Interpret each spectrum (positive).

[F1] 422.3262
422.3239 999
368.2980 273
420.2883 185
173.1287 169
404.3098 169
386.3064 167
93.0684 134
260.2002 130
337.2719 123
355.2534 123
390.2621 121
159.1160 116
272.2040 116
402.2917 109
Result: Tentative composition C25H44NO4+. RT = 4.5 min

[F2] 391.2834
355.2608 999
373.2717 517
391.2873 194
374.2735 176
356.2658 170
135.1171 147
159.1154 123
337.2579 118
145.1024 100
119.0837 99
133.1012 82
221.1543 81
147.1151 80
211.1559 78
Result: [M+H-H2O]+ of C24H40O5; a weak lead is cholic acid, CC(CCC(=O)O)C1CCC2C3C(O)CC4CC(O)CCC4(C)C3CC(O)C12C or something close to it. Likely class: Steroids and steroid derivatives. This scan alone may not settle the call. RT = 4.5 min.
Ranked candidates: 3beta-Hydroxy-11-oxo-5beta-cholan-24-oic Acid, CC(CCC(=O)O)C1CCC2C3CCC4CC(O)CCC4(C)C3C(=O)CC12C as [M+H]+ 0.05; cholic acid, CC(CCC(=O)O)C1CCC2C3C(O)CC4CC(O)CCC4(C)C3CC(O)C12C as [M+H-H2O]+ 0.04; 3a,7k-chenodeoxy-cholic-acid, CC(CCC(=O)O)C1CCC2C3C(=O)CC4CC(O)CCC4(C)C3CCC12C as [M+H]+ 0.03; other 0.88

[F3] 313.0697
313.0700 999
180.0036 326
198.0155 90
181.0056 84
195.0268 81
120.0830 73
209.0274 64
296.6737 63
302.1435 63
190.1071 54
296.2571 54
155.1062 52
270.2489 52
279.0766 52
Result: Tentative composition C17H13O6+. This scan alone may not settle the call. RT = 4.5 min

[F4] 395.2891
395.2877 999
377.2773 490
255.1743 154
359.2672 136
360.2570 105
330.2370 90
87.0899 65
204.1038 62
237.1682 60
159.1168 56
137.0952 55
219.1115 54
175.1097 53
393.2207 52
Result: Tentative composition C22H39N2O4+. This scan alone may not settle the call. RT = 4.6 min

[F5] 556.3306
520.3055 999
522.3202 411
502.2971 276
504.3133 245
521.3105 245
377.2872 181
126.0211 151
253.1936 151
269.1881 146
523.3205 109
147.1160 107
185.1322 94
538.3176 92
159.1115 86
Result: Fragments: 502.2971 C29H44NO4S+, 377.2872 C24H41OS+. Composition C29H50NO7S+; not identified further. RT = 4.6 min

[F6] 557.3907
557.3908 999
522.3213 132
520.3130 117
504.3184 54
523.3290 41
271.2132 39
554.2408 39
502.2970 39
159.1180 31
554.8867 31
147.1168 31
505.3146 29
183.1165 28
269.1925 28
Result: Composition C31H54N2NaO5+; not identified further. This ion alone may not settle the call. RT = 4.6 min

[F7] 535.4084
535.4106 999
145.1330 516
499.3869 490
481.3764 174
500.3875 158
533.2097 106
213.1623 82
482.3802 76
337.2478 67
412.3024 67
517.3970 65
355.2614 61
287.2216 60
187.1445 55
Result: Assigned ions: 499.3869 C31H51N2O3+, 481.3764 C31H49N2O2+, 145.1330 C7H17N2O+. C31H55N2O5+; most likely C31H54N2O5 as [M+H]+. No structure assigned. Likely class: Steroids and steroid derivatives. RT = 4.5 min.
Ranked candidates for C31H54N2O5 [M+H]+: CC(=O)NCCCCCNC(=O)CCC(C)C1CCC2C3C(O)C(O)C4CC(O)CCC4(C)C3CCC12C (in silico) 0.16; other 0.84

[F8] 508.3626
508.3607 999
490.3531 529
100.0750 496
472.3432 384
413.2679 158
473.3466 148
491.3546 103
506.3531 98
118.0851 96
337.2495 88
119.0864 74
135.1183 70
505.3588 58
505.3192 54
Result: Assigned ions: 490.3531 C29H48NO5+, 413.2679 C26H37O4+, 100.0750 C5H10NO+. C29H50NO6+; most likely C29H49NO6 as [M+H]+. No structure assigned. Likely class: Steroids and steroid derivatives. RT = 4.6 min.
Ranked candidates for C29H49NO6 [M+H]+: CC(CCC(=O)NCCCCC(=O)O)C1CCC2C3C(O)C(O)C4CC(O)CCC4(C)C3CCC12C (in silico) 0.11; CC(C)OC(=O)CNC(=O)CCC(C)C1CCC2C3C(O)CC4CC(O)CCC4(C)C3CC(O)C12C 0.09; other 0.80

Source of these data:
Organism: Mus musculus
Instrument: Bruker impact HD (Q-TOF)
Sample metadata: material: feces; time: embryonic day 17.5
Title: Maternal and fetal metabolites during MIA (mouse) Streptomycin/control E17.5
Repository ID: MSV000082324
